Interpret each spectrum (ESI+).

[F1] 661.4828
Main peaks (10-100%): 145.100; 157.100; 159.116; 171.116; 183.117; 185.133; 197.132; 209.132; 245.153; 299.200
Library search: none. Formula: undetermined. By mass alone: 159.116 C12H15+. tR 229 s.

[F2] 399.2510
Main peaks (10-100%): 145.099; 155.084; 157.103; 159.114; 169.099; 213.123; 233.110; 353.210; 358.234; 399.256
Ion formula probably C23H36NaO4+. tR 233 s.

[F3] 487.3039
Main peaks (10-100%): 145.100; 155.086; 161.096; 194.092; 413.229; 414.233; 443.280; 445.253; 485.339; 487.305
Ion formula probably C27H44NaO6+. tR 235 s.

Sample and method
Mass spectrometer: maXis
Preparation in this study: Chemically synthesized acyl ester mixtures; LC-MS/MS on Bruker maXis HD Q-ToF, Kinetex polar C18 column, water/acetonitrile with 0.1% formic acid gradient, positive mode.
Run details: material: synthetic acyl ester mixture with fatty acid C20:5; method: LC-MS/MS, maXis Q-ToF, positive mode; run type: standard
Data set: Synthetic mixtures of acyl esters
